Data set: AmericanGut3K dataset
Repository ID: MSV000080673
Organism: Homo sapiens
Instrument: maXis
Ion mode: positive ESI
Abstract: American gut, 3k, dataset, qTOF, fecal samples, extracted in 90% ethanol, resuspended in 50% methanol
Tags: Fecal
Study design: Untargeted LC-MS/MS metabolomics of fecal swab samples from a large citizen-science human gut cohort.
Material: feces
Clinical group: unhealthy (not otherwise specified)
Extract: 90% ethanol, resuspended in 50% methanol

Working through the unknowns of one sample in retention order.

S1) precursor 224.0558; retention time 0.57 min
115.0391:36 116.0496:33 119.0504:22 123.0418:48 125.0670:30 132.9957:33 134.0580:34 141.9590:34 144.0427:44 144.9352:40 153.9537:38 162.0538:999[C9H8NO2+] 163.0565:94 164.0552:42 165.0561:68 181.0320:44 184.9726:25 192.9966:41 195.0230:45 206.0441:153[C10H8NO4+] 207.0553:42
Interpretation: Ion C10H10NO5+, likely [M+H]+ of C10H9NO5; structure open. A better scan would help confirm this. Estimated probability 0.88.
Structure candidates for C10H9NO5 [M+H]+, most likely first: 2,3-dihydro-3,5-dihydroxy-2-oxo-3-indoleacetic acid, O=C(O)CC1(O)C(=O)Nc2ccc(O)cc21: 0.36; CC1(OC(=O)O)CC2=CC(=O)C(=O)C=C2N1: 0.04; 4,6-dihydroxy-2-oxo-1,3-dihydroquinoline-4-carboxylic acid, O=C1CC(O)(C(=O)O)c2cc(O)ccc2N1: 0.03; something else: 0.57

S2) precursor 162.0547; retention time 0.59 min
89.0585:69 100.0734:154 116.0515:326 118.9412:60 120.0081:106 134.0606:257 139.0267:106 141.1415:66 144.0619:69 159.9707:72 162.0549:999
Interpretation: Ion C9H8NO2+, likely [M+H]+ of C9H7NO2; structure open.

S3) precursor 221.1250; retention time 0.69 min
122.0567:999[C5H9NNaO+] 123.0740:99 135.0408:47[C6H8NaO2+] 140.0678:106[C5H11NNaO2+] 149.1297:63 151.0279:49 162.0577:146 174.1370:101 202.0204:47 221.1229:56
Interpretation: Composition C10H18N2NaO2+; not identified further. A better scan would help confirm this. Estimated probability 0.95.

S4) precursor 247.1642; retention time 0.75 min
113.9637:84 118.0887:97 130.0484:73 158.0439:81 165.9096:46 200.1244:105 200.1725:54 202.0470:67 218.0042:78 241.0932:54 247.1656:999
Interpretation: Ion formula probably C11H23N2O4+. A better scan would help confirm this.

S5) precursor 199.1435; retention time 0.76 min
100.0753:999[C5H10NO+] 128.9562:86 138.9626:58 153.9545:83 156.8877:132 157.9996:49 158.9611:77 174.9701:145 176.9717:209 178.0704:80 181.9847:95
Interpretation: Ion formula probably C10H19N2O2+. Estimated probability 0.87.

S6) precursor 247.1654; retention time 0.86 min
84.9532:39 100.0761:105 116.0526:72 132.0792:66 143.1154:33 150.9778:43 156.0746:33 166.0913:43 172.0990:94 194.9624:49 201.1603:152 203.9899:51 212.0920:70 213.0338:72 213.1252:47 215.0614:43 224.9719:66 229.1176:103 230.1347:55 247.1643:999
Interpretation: Ion C11H23N2O4+, likely [M+H]+ of C11H22N2O4; structure open.

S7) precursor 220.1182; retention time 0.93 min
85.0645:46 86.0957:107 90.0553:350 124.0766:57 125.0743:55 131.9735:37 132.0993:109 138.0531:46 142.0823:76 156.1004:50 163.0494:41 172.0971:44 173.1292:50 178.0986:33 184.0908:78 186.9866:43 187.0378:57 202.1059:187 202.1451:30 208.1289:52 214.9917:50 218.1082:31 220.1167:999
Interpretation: Ion C9H18NO5+, likely [M+H]+ of C9H17NO5; structure open.

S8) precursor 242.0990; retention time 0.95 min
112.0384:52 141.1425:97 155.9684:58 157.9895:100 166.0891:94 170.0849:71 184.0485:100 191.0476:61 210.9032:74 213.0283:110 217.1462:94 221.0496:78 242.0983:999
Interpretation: Composition C9H17NNaO5+; not identified further. This ion alone may not settle the call.

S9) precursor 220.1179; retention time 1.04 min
86.0634:34 86.0936:19 90.0541:164[C3H8NO2+] 95.0481:25[C6H7O+] 97.0986:21 119.0512:27 135.0548:25 142.0916:41 160.1038:34 167.0236:31 170.9618:21 176.0177:20 184.0979:114 185.0904:21 202.1075:322[C9H16NO4+] 209.0603:41 218.1043:29 220.1188:999[precursor]
Interpretation: Ion C9H18NO5+, likely [M+H]+ of C9H17NO5; structure open. Estimated probability 0.89.
Structure candidates for C9H17NO5 [M+H]+, most likely first: pantothenic acid, CC(C)(CO)C(O)C(=O)NCCC(=O)O: 0.43; something else: 0.57

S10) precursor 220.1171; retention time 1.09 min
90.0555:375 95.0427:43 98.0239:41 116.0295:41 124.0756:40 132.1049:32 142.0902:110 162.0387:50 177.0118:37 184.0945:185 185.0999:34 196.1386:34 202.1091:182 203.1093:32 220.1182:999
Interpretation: Composition C9H18NO5+; not identified further. A better scan would help confirm this.

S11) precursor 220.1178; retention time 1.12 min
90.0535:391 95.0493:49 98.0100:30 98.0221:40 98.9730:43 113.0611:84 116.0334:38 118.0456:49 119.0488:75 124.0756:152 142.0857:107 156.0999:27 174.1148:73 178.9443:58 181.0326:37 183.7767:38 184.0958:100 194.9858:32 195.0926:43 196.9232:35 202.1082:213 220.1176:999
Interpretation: Composition C9H18NO5+; not identified further. A better scan would help confirm this.

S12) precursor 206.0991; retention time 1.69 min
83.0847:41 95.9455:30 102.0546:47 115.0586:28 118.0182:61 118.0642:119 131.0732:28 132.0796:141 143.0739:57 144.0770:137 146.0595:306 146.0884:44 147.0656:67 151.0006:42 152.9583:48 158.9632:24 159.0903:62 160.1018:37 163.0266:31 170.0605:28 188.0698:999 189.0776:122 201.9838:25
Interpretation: Tentatively Tryptophan, NC(Cc1c[nH]c2ccccc12)C(=O)O (C11H12N2O2, [M+H]+). The selected precursor is its M+1 isotope peak. Estimated probability 0.63.

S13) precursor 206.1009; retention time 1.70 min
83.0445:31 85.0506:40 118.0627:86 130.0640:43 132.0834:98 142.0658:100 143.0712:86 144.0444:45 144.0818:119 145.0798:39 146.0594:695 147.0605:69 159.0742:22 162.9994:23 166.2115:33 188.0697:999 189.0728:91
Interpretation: Likely Tryptophan, NC(Cc1c[nH]c2ccccc12)C(=O)O (C11H12N2O2, [M+H]+). Class: Indoles and derivatives. The selected precursor is its M+1 isotope peak. Estimated probability 0.78.

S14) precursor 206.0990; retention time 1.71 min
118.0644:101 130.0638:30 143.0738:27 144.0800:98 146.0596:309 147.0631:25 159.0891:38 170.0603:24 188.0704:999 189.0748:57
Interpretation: Tentatively Tryptophan, NC(Cc1c[nH]c2ccccc12)C(=O)O (C11H12N2O2, [M+H]+). The selected precursor is its M+1 isotope peak. Estimated probability 0.59.

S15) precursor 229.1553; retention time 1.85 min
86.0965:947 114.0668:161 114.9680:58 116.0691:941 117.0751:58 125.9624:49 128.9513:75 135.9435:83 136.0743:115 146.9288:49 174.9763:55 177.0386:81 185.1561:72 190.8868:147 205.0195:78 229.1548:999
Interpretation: [M+H]+ of C11H20N2O3; a weak lead is H-Ile-Pro-OH, CCC(C)C(N)C(=O)N1CCCC1C(=O)O or something close to it.
